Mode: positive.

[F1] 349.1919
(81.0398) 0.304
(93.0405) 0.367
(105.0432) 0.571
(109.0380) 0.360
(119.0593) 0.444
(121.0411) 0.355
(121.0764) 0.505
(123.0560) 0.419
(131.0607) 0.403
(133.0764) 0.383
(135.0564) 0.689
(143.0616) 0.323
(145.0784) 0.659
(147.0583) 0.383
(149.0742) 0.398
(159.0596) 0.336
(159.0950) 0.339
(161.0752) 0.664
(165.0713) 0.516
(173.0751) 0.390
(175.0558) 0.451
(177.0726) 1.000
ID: Not annotated. Retention 2.0 min.

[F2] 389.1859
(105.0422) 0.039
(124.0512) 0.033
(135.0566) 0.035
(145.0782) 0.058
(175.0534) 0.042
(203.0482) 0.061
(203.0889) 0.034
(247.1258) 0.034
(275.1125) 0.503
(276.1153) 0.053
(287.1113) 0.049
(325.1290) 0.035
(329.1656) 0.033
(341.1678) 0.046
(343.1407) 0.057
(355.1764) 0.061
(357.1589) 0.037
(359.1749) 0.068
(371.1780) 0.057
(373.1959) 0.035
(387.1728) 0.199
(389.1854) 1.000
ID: Tentative composition C24H25N2O3+. This scan alone may not settle the call. Retention 2.0 min.

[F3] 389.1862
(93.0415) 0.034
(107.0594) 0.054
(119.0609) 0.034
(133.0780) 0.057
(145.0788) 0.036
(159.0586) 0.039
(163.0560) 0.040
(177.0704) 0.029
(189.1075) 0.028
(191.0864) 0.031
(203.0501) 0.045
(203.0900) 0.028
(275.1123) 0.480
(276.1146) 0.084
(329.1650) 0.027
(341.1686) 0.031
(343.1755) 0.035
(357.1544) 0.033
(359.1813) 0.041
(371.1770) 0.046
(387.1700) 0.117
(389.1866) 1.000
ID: Tentative composition C24H25N2O3+. This scan alone may not settle the call. Retention 2.1 min.

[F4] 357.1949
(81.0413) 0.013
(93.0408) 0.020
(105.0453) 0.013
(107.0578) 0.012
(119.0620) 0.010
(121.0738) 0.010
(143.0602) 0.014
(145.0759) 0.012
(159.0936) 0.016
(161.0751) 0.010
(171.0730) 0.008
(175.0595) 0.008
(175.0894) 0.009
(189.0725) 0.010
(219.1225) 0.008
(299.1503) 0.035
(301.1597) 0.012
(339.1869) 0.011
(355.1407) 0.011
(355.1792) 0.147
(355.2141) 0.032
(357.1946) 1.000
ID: Candidate ion formulas, none certain: C17H30N2O4P+ (45% of fragment height). Small ions: 143.0602 C9H7N2+, 105.0453 C6H5N2+. Retention 2.1 min.

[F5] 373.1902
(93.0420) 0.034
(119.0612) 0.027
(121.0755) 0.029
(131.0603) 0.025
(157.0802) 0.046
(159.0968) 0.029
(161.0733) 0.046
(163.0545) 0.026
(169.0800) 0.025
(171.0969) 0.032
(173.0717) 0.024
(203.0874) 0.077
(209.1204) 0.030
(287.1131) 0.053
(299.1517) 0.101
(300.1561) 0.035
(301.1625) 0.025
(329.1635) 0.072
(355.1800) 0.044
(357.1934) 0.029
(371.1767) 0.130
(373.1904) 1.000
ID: Losses from the precursor: H2O to 355.1800. Retention 2.1 min.

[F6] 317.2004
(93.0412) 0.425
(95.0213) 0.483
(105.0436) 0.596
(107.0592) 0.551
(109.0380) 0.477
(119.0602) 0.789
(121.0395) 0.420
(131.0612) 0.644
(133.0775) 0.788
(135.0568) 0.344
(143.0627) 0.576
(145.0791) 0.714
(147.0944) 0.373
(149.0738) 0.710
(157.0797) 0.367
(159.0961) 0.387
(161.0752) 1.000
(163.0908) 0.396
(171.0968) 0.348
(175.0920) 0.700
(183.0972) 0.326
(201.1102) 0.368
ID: Small ions: 119.0602 C7H7N2+. Retention 2.2 min.

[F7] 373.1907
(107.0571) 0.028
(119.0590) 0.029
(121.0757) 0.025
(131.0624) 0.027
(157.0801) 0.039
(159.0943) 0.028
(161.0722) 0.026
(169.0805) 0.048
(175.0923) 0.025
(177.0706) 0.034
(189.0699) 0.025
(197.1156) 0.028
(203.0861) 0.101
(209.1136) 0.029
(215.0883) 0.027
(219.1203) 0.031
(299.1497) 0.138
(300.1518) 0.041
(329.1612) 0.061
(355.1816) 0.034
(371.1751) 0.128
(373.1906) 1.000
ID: Tentative composition C24H25N2O2+. This scan alone may not settle the call. Retention 2.2 min.

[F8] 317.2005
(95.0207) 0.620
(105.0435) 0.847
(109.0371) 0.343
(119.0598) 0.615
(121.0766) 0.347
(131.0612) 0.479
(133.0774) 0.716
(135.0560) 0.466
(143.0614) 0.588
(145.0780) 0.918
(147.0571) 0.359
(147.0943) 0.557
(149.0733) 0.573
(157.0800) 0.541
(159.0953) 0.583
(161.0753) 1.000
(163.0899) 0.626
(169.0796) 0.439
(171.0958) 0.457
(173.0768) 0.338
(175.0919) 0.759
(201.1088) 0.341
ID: Small ions: 119.0598 C7H7N2+. Retention 2.2 min.

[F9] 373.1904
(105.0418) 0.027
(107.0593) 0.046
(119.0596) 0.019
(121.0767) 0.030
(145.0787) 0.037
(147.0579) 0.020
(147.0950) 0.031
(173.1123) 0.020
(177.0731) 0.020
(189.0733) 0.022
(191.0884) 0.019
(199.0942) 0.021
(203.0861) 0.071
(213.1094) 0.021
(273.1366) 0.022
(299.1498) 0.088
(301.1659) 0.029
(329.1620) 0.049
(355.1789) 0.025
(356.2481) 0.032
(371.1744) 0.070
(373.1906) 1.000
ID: Losses from the precursor: H2O to 355.1789. Retention 2.2 min.

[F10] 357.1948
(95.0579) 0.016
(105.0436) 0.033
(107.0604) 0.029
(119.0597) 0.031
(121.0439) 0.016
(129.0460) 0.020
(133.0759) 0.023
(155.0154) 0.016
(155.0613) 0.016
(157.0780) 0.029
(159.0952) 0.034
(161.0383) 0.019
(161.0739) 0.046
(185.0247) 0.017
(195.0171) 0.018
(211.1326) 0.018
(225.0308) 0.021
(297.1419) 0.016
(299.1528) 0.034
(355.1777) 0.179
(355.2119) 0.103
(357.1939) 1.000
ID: Small ions: 107.0604 C6H7N2+. Retention 2.2 min.

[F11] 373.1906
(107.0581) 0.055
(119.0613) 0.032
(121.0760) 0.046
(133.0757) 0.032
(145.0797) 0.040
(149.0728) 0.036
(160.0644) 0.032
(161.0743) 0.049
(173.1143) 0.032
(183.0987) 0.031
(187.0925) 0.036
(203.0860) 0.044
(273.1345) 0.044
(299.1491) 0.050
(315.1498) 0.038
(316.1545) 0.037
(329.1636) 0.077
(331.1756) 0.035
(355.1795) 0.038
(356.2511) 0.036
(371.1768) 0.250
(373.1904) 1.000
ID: Losses from the precursor: H2O to 355.1795. Retention 2.2 min.

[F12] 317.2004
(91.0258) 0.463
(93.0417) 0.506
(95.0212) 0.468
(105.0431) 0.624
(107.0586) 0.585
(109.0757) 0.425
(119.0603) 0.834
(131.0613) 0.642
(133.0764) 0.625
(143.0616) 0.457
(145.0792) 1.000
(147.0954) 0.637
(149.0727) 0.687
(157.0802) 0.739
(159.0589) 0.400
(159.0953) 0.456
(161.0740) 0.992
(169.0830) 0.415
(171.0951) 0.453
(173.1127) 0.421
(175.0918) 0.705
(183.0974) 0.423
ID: Small ions: 119.0603 C7H7N2+, 109.0757 C6H9N2+. Retention 2.2 min.

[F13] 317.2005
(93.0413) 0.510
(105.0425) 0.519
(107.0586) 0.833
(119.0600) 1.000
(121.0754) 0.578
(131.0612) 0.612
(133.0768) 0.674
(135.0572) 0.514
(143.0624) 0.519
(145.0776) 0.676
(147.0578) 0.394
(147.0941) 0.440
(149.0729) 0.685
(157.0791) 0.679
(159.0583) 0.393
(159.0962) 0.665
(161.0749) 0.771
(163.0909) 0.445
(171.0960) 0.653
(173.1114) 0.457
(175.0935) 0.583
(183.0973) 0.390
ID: Small ions: 119.0600 C7H7N2+. Retention 2.2 min.

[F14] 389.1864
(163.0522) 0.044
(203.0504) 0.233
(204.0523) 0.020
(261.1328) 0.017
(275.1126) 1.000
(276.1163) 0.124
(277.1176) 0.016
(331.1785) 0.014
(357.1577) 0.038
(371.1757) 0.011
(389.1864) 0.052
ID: Tentative composition C24H25N2O3+. This scan alone may not settle the call. Much of the strong signal is not assigned to this ion. Retention 2.3 min.

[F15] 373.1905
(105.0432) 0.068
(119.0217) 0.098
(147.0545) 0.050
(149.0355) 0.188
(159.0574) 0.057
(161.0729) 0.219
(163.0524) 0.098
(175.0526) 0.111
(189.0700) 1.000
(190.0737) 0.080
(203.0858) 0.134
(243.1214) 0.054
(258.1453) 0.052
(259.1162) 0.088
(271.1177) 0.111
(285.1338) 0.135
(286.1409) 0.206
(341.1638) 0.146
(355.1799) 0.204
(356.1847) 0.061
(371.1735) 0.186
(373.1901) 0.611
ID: Losses from the precursor: H2O to 355.1799, CH4O to 341.1638. Retention 2.3 min.

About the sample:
Organism: Sarcophyton glaucum
Instrument: maXis
Latitude and longitude as deposited: 7.21 N, 134.38 E
Strain: S. glaucum clade D
Material: soft coral crude extract
Extract: dichloromethane-methanol (1:1)
Setting: Neco Channel
Method: C18 reverse phase, ESI positive, maXis
Dataset: Sarcophyton coral samples from Palau
Repository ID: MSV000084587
